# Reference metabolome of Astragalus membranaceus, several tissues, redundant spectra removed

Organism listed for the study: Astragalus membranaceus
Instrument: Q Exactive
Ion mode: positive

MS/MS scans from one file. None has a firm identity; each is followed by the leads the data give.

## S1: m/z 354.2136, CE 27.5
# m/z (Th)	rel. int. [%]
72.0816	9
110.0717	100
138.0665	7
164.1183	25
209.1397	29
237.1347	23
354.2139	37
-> Tentatively CC(C)C(NC(=O)C(NC(=O)C(N)Cc1cnc[nH]1)C(C)C)C(=O)O or a related isomer (C16H27N5O4, [M+H]+). (p = 0.68).
Peak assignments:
354.2139: precursor
237.1347: C11H17N4O2+ loss of C5H11NO2
209.1397: C10H17N4O+ loss of C6H11NO3
164.1183: C9H14N3+ loss of C7H14N2O4
138.0665: C6H8N3O+
110.0717: C5H8N3+
72.0816: C4H10N+
Ranked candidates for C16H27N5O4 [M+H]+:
0.68 CC(C)C(NC(=O)C(NC(=O)C(N)Cc1cnc[nH]1)C(C)C)C(=O)O
0.32 something else

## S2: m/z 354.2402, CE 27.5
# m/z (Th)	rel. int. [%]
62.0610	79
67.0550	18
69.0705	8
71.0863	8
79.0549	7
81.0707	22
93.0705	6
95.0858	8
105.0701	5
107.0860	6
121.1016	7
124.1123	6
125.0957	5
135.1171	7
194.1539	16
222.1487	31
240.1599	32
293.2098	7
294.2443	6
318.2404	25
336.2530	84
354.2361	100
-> Small ions: 135.1171 C10H15+, 124.1123 C8H14N+, 121.1016 C9H13+, 107.0860 C8H11+, 105.0701 C8H9+, 95.0858 C7H11+, 93.0705 C7H9+, 79.0549 C6H7+, 69.0705 C5H9+. Formula: undetermined. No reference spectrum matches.

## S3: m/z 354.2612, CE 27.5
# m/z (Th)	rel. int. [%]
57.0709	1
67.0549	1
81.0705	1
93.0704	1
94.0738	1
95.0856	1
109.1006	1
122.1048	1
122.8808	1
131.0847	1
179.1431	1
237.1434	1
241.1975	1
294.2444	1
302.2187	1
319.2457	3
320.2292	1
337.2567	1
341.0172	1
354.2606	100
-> Small ions: 95.0856 C7H11+, 93.0704 C7H9+, 81.0705 C6H9+, 67.0549 C5H7+. Formula: undetermined. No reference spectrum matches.

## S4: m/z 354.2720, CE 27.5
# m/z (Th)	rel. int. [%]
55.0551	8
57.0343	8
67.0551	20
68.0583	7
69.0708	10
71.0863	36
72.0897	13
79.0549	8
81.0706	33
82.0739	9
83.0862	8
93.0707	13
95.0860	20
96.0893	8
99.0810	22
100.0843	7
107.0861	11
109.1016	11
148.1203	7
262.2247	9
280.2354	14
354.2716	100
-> Small ions: 109.1016 C8H13+, 107.0861 C8H11+, 99.0810 C6H11O+, 95.0860 C7H11+, 83.0862 C6H11+, 81.0706 C6H9+, 79.0549 C6H7+. Formula: undetermined. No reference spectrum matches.

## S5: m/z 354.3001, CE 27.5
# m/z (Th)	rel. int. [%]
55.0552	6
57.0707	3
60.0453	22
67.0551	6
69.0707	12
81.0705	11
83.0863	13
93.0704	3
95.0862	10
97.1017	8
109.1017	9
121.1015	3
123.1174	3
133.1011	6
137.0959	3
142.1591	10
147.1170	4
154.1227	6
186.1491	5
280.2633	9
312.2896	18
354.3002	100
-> C21H40NO3+; most likely C21H39NO3 as [M+H]+. No structure assigned. (p = 0.77).
Peak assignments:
354.3002: precursor
312.2896: C19H38NO2+ loss of C2H2O
280.2633: C18H34NO+ loss of C3H6O2
186.1491: C10H20NO2+ loss of C11H20O
154.1227: C9H16NO+
147.1170: C11H15+
142.1591: C9H20N+
137.0959: C9H13O+
133.1011: C10H13+
123.1174: C9H15+
121.1015: C9H13+
109.1017: C8H13+
97.1017: C7H13+
95.0862: C7H11+
93.0704: C7H9+
83.0863: C6H11+
81.0705: C6H9+
69.0707: C5H9+
67.0551: C5H7+
60.0453: C2H6NO+
57.0707: C4H9+
55.0552: C4H7+
Ranked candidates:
0.18 methyl 10-acetamido-9-hydroxyoctadecanoate, CCCCCCCCC(NC(C)=O)C(O)CCCCCCCC(=O)OC as [M+H-H2O]+
0.08 CCCCCCCCC1N=C(C)OC1CCCCCCCC(=O)OC as [M+H]+
0.07 methyl 8-[(2S,3R)-1-acetyl-3-octylaziridin-2-yl]octanoate, CCCCCCCCC1C(CCCCCCCC(=O)OC)N1C(C)=O as [M+H]+
0.06 CCCCCCCCC1OC(C)=NC1CCCCCCCC(=O)OC as [M+H]+
0.61 something else

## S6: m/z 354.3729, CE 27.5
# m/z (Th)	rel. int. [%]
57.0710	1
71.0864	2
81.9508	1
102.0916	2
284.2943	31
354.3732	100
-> Tentatively N-(3-methylbutyl)octadecanamide, CCCCCCCCCCCCCCCCCC(=O)NCCC(C)C or a related isomer (C23H47NO, [M+H]+). (p = 0.52).
Peak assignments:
354.3732: precursor
284.2943: C18H38NO+ loss of C5H10
102.0916: C5H12NO+
71.0864: C5H11+
57.0710: C4H9+
Ranked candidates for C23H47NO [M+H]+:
0.26 N-(3-methylbutyl)octadecanamide, CCCCCCCCCCCCCCCCCC(=O)NCCC(C)C
0.04 amylamine-C18:0, CCCCCCCCCCCCCCCCCC(=O)NCCCCC
0.03 CCCCCCCCCCCCCCCCCC(=O)NCC(C)CC (in silico)
0.67 something else

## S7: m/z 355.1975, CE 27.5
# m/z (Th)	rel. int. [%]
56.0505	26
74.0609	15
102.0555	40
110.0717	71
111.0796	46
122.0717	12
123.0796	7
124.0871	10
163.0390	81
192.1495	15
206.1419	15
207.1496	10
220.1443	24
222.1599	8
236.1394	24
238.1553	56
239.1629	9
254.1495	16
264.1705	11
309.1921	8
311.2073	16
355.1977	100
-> Ion formula probably C16H27N4O5+. (p = 0.61).
Peak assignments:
355.1977: precursor
311.2073: C15H27N4O3+ loss of CO2
309.1921: C15H25N4O3+ loss of CH2O2
264.1705: C14H22N3O2+ loss of C2H5NO3
254.1495: C12H20N3O3+ loss of C4H7NO2
239.1629: C12H21N3O2+•
238.1553: C12H20N3O2+ loss of C4H7NO3
236.1394: C12H18N3O2+ loss of C4H9NO3
222.1599: C12H20N3O+ loss of C4H7NO4
220.1443: C12H18N3O+ loss of C4H9NO4
207.1496: C12H19N2O+ loss of C4H8N2O4
206.1419: C12H18N2O+•
192.1495: C11H18N3+ loss of C5H9NO5
163.0390: C9H7O3+ loss of C7H20N4O2
124.0871: C6H10N3+
122.0717: C6H8N3+
110.0717: C5H8N3+
102.0555: C4H8NO2+
74.0609: C3H8NO+
56.0505: C3H6N+

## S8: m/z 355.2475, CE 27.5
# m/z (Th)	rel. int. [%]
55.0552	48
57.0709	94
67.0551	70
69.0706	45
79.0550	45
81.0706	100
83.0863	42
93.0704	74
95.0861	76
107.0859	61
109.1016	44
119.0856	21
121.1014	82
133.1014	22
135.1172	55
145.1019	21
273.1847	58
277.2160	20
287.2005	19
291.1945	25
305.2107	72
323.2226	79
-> C20H35O5+; most likely C20H34O5 as [M+H]+. No structure assigned. (p = 0.76).
Peak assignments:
323.2226: C19H31O4+ loss of CH4O
305.2107: C19H29O3+ loss of CH6O2
287.2005: C19H27O2+ loss of CH8O3
277.2160: C18H29O2+ loss of C2H6O3
273.1847: C18H25O2+ loss of C2H10O3
145.1019: C11H13+
135.1172: C10H15+
133.1014: C10H13+
121.1014: C9H13+
119.0856: C9H11+
109.1016: C8H13+
107.0859: C8H11+
95.0861: C7H11+
93.0704: C7H9+
83.0863: C6H11+
81.0706: C6H9+
79.0550: C6H7+
69.0706: C5H9+
67.0551: C5H7+
57.0709: C4H9+
55.0552: C4H7+
